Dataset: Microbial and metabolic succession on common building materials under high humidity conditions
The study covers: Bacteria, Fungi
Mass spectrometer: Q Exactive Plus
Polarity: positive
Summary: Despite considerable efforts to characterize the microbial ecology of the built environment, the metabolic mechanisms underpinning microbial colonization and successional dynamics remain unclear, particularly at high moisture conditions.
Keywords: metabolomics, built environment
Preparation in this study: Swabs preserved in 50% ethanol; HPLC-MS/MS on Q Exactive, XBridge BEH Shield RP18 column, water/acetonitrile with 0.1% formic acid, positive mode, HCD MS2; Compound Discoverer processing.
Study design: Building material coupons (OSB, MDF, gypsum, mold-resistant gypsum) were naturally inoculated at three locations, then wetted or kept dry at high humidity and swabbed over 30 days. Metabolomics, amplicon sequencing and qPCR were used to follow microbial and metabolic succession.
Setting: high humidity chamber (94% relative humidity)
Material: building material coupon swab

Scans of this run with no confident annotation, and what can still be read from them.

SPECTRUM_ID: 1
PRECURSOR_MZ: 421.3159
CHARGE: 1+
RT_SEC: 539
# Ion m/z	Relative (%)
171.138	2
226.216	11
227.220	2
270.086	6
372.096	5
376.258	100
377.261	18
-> Formula candidates: C23H41N4O3+ (60% of fragment height). Losses from the precursor: C2H7N to 376.258.

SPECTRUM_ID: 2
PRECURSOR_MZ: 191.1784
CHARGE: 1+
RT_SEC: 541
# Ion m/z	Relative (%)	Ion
59.050	49
93.070	14	C7H9+ (loss of C7H14)
107.085	35	C8H11+ (loss of C6H12)
119.049	26
119.086	15	C9H11+ (loss of C5H12)
121.101	34	C9H13+ (loss of C5H10)
135.116	98	C10H15+ (loss of C4H8)
149.023	22
150.026	100
191.178	25	precursor
-> Tentative composition C14H23+. A better scan would help confirm this. (p = 0.78)

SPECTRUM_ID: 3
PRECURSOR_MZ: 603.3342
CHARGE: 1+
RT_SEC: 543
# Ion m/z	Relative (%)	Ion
97.101	26	C7H13+
125.096	39	C8H13O+
153.091	20	C9H13O2+
171.101	57	C9H15O3+
189.111	33	C9H17O4+
227.127	100	C12H19O4+
245.138	12	C12H21O5+
379.209	13	C21H31O6+
397.222	18	C21H33O7+
415.232	13	C21H35O8+ (loss of C9H16O4)
-> Tentative composition C30H51O12+.

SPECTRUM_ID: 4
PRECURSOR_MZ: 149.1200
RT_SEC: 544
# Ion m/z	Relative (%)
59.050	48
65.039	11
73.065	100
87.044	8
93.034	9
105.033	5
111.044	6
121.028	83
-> Not annotated.

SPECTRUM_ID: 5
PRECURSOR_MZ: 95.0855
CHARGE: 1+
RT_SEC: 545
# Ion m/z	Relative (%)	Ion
65.039	10	C5H5+ (loss of C2H6)
67.055	69	C5H7+ (loss of C2H4)
75.891	10
79.042	13
93.070	21
95.086	100	precursor
-> Ion C7H11+, likely [M+H-H2O]+ of C7H12O; structure open. A better scan would help confirm this. (p = 0.81).
Candidates for C7H12O [M+H-H2O]+, with the chance of each: 2E,4Z-Heptadien-1-ol, CCC=CC=CCO: 0.19; not listed: 0.81

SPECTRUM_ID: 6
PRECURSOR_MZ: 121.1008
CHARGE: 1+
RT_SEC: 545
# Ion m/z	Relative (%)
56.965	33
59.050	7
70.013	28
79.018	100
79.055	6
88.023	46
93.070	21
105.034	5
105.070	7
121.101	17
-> The ion is C9H13+. Another ion of the same compound would help confirm this. Much of the strong signal is not assigned to this ion.

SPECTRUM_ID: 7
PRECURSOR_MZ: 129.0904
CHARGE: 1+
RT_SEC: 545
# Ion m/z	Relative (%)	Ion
55.055	69	C4H7+ (loss of C3H6O2)
69.070	100	C5H9+ (loss of C2H4O2)
71.050	60	C4H7O+ (loss of C3H6O)
83.086	70	C6H11+ (loss of CH2O2)
84.045	15
87.004	31
88.076	53
89.060	75
111.081	36	C7H11O+ (loss of H2O)
113.964	51
-> Ion C7H13O2+, likely [M+H]+ of C7H12O2; structure open. (p = 0.87)

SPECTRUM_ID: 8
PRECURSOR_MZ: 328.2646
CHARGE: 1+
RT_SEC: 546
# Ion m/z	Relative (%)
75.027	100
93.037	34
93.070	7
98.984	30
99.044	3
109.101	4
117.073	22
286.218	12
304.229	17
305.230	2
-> Losses from the precursor: C3H6 to 286.218. Low-mass fragments fit 93.070 C7H9+.

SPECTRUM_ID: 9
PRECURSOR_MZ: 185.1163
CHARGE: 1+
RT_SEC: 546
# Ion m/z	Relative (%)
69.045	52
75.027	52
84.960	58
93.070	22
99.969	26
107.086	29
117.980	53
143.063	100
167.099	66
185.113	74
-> Low-mass fragments fit 107.086 C8H11+, 93.070 C7H9+.

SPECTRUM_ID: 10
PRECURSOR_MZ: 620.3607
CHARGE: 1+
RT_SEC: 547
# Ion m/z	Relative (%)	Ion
97.101	15	C7H13+
125.096	22	C8H13O+
153.090	17	C9H13O2+
171.101	48	C9H15O3+
189.112	25	C9H17O4+
227.127	100	C12H19O4+
245.137	16	C12H21O5+
379.210	8
397.221	38	C21H33O7+
415.231	22	C21H35O8+
-> Tentative composition C30H54NO12+.

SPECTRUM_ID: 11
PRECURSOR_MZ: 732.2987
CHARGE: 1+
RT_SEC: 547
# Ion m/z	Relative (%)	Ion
75.027	4
117.033	5	C8H5O+
133.064	2
137.059	15	C8H9O2+
145.028	28	C9H5O2+
163.074	3
177.054	100	C10H9O3+
178.058	4
189.090	3
203.106	4	C13H15O2+
-> Tentatively COc1cc(C=CC(=O)OCC(Cc2ccc(O)c(OC)c2)C(COC(=O)C=Cc2ccc(O)c(OC)c2)Cc2ccc(O)c(OC)c2)ccc1O (C40H42O12, [M+NH4]+). (p = 0.65).
Candidates for C40H42O12 [M+NH4]+, with the chance of each: COc1cc(C=CC(=O)OCC(Cc2ccc(O)c(OC)c2)C(COC(=O)C=Cc2ccc(O)c(OC)c2)Cc2ccc(O)c(OC)c2)ccc1O: 0.65; COc1ccc(C=CC(=O)OCC(Cc2ccc(O)c(OC)c2)C(COC(=O)C=Cc2ccc(O)c(OC)c2)Cc2ccc(O)c(OC)c2)cc1O: 0.07; not listed: 0.28

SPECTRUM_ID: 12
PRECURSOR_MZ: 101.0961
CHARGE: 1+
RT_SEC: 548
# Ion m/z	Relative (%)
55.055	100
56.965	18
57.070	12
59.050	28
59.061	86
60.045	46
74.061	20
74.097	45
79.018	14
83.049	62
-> Ion C6H13O+, likely [M+H]+ of C6H12O; structure open. Much of the strong signal is not assigned to this ion.

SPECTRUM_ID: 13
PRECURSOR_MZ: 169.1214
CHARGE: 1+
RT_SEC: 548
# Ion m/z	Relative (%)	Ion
81.070	43	C6H9+ (loss of C4H8O2)
93.070	65	C7H9+ (loss of C3H8O2)
96.961	31
107.085	40	C8H11+ (loss of C2H6O2)
109.065	28	C7H9O+ (loss of C3H8O)
109.101	30	C8H13+ (loss of C2H4O2)
123.117	29	C9H15+ (loss of CH2O2)
128.950	100
133.101	39	C10H13+ (loss of 2 H2O)
151.111	18	C10H15O+ (loss of H2O)
-> Ion C10H17O2+, likely [M+H]+ of C10H16O2; structure open. (p = 0.96)

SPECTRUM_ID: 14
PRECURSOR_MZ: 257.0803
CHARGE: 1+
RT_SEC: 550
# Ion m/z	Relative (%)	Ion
81.070	5
95.086	8
105.034	18	C7H5O+ benzoyl
121.102	6
131.049	29	C9H7O+ (loss of C6H6O3)
153.018	33	C7H5O4+ (loss of C8H8)
163.075	30
223.169	5
239.111	7
257.080	100	precursor
-> Likely Pinocembrin, O=C1CC(c2ccccc2)Oc2cc(O)cc(O)c21 (C15H12O4, [M+H]+). (p = 0.77).
Candidates for C15H12O4 [M+H]+, with the chance of each: Pinocembrin, O=C1CC(c2ccccc2)Oc2cc(O)cc(O)c21: 0.77; Pinocembrin chalcone, O=C(C=Cc1ccccc1)c1c(O)cc(O)cc1O: 0.06; not listed: 0.17

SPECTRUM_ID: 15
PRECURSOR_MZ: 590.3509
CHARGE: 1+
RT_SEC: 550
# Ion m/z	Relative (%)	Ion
95.086	11	C7H11+
107.086	9	C8H11+
125.096	25	C8H13O+
137.060	22	C8H9O2+
171.101	61	C9H15O3+
189.112	27	C9H17O4+
213.112	11	C11H17O4+
227.127	100	C12H19O4+
385.220	24	C20H33O7+
397.221	11	C21H33O7+ (loss of C8H19NO4)
-> Tentative composition C29H52NO11+.

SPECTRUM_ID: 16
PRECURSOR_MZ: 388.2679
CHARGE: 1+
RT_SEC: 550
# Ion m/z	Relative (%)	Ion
59.050	36	C3H7O+
83.049	9	C5H7O+
91.054	24	C7H7+
93.070	100	C7H9+
107.085	8	C8H11+
109.101	9	C8H13+
111.044	13	C6H7O2+
125.096	8	C8H13O+
129.054	8	C6H9O3+
296.255	9
-> Ion C20H38NO6+, likely [M+NH4]+ of C20H34O6; structure open. (p = 0.75)

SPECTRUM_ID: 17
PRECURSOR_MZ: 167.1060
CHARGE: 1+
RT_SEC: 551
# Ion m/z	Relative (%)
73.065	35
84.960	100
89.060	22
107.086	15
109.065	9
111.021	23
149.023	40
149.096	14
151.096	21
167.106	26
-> Ion C10H15O2+, likely [M+H]+ of C10H14O2; structure open. Much of the strong signal is not assigned to this ion.

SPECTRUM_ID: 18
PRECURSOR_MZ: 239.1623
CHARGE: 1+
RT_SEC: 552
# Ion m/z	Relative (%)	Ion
59.050	43	C3H7O+ (loss of C11H16O2)
81.070	6	C6H9+ (loss of C8H14O3)
95.086	4
103.076	7	C5H11O2+ (loss of C9H12O)
105.034	100	C7H5O+ (loss of C7H18O2)
123.081	4	C8H11O+ (loss of C6H12O2)
149.059	6
163.075	79
221.154	4	C14H21O2+ (loss of H2O)
239.162	5	precursor
-> Ion C14H23O3+, likely [M+H]+ of C14H22O3; structure open. (p = 0.76)

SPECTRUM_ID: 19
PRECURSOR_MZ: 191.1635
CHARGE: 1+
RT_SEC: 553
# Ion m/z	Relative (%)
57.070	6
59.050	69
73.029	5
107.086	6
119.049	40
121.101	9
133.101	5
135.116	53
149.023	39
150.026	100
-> Tentative composition C10H23O3+. Much of the strong signal is not assigned to this ion.

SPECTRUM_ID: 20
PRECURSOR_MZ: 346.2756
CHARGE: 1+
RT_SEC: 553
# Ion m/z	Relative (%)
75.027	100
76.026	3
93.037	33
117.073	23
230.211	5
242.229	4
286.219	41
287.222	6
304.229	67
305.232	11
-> Formula candidates: C19H40NO2S+ (81% of fragment height). Top candidate: [M+H]+ of C19H39NO2S. Under C19H40NO2S+: fragments: 304.229 C16H34NO2S+, 286.219 C16H32NOS+, 230.211 C13H28NO2+, 117.073 C6H13S+, 93.037 C3H9OS+, 75.027 C3H7S+. Losses from the precursor: C3H6 to 304.229.

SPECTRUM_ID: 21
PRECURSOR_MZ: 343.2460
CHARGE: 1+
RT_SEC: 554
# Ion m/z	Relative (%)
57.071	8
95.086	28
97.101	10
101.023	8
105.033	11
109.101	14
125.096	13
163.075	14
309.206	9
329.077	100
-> Tentative composition C19H35O5+. The call may need more than this one scan. Much of the strong signal is not assigned to this ion.

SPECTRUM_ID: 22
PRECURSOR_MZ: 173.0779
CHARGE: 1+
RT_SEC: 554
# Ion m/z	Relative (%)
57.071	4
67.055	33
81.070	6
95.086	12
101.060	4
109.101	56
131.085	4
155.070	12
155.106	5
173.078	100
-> Tentative composition C6H14NaO4+.

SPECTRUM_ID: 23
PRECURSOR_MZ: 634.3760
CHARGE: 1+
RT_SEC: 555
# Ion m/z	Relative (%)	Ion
125.096	27	C8H13O+
139.111	12	C9H15O+
171.101	52	C9H15O3+
189.112	26	C9H17O4+
203.128	14	C10H19O4+
227.127	100	C12H19O4+
241.144	38	C13H21O4+
397.218	20
411.236	43	C22H35O7+
429.248	27	C22H37O8+
-> Tentative composition C31H56NO12+.

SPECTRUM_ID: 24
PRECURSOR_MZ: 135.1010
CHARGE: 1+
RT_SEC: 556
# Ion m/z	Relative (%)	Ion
59.050	4	C3H7O+ (loss of C3H8O2)
73.065	100	C4H9O+ (loss of C2H6O2)
89.060	19	C4H9O2+ (loss of C2H6O)
-> Likely 2-(2-Ethoxyethoxy)ethanol, CCOCCOCCO (C6H14O3, [M+H]+). Likely class: Organooxygen compounds. (p = 0.80).
Candidates for C6H14O3 [M+H]+, with the chance of each: 2-(2-Ethoxyethoxy)ethanol, CCOCCOCCO: 0.80; not listed: 0.20

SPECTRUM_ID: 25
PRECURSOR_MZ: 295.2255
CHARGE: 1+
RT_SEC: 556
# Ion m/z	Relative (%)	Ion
67.055	22	C5H7+
79.055	15	C6H7+
81.070	33	C6H9+
93.070	24	C7H9+
95.086	25	C7H11+
107.086	16	C8H11+ (loss of C10H20O3)
109.101	17	C8H13+ (loss of C10H18O3)
115.039	16	C5H7O3+ (loss of C13H24)
157.049	100
277.215	26	C18H29O2+ (loss of H2O)
-> Tentative composition C18H31O3+. (p = 0.80)

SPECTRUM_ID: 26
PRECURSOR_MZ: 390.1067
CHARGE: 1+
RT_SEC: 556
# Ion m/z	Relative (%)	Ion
67.055	3
71.086	3
75.026	3
93.070	2
114.092	14
149.023	25	C8H5O3+
157.050	3
188.034	9	C10H6NO3+
316.070	100	C18H10N3O3+ (loss of C3H6O2)
317.075	12
-> Tentative composition C21H16N3O5+. Another ion of the same compound would help confirm this. (p = 0.76)

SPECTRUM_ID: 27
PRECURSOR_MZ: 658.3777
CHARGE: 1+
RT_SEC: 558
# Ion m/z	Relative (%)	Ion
97.102	6	C7H13+
125.096	12	C8H13O+
135.117	7	C10H15+
163.111	22	C11H15O+
171.101	25	C9H15O3+
189.112	11	C9H17O4+
209.117	18	C12H17O3+
227.127	100	C12H19O4+
228.132	5
397.221	18	C21H33O7+
-> Ion C33H56NO12+, likely [M+NH4]+ of C33H52O12; structure open. (p = 0.74)

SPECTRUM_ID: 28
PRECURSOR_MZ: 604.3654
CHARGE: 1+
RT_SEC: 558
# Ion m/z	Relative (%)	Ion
97.101	19	C7H13+
107.086	8	C8H11+
109.101	19	C8H13+
125.096	30	C8H13O+
171.101	60	C9H15O3+
189.112	20	C9H17O4+
227.127	100	C12H19O4+
245.137	16	C12H21O5+
397.220	9	C21H33O7+
399.236	28	C21H35O7+
-> Tentative composition C30H54NO11+.

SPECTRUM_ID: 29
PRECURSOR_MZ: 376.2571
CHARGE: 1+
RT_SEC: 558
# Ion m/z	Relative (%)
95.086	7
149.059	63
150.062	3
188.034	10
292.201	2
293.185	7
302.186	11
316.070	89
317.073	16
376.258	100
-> Tentative composition C21H34N3O3+. A better scan would help confirm this.

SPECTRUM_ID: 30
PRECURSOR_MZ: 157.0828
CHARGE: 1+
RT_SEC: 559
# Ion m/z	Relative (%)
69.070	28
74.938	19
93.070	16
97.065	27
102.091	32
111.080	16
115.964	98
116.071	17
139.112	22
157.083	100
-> Tentative composition C6H14NaO3+. Another ion of the same compound would help confirm this. Much of the strong signal is not assigned to this ion.

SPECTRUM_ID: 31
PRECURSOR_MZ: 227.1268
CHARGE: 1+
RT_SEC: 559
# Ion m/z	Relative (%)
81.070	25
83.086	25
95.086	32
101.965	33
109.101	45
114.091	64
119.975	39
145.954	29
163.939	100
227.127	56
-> Tentative composition C12H19O4+. Much of the strong signal is not assigned to this ion.

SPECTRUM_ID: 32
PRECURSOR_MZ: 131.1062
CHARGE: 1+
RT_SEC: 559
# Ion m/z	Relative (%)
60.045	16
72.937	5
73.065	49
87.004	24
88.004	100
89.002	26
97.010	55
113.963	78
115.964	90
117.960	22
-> Ion C7H15O2+, likely [M+H]+ of C7H14O2; structure open. Much of the strong signal is not assigned to this ion.

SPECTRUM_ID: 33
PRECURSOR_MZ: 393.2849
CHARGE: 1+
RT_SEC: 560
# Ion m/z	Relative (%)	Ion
149.023	12	C8H5O3+
281.274	2
334.674	2
376.258	100	C21H34N3O3+ (loss of NH3)
377.262	18
-> Tentative composition C21H37N4O3+. (p = 0.64).
Candidates for C21H33N3O3 [M+NH4]+, with the chance of each: CC(C)(C)C(=O)Nc1cc(NC(=O)C(C)(C)C)cc(NC(=O)C(C)(C)C)c1: 0.25; not listed: 0.75

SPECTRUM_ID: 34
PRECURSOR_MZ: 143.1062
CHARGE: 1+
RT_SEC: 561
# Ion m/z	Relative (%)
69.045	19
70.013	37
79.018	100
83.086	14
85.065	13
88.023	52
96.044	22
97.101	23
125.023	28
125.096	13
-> Ion C8H15O2+, likely [M+H]+ of C8H14O2; structure open. Much of the strong signal is not assigned to this ion.
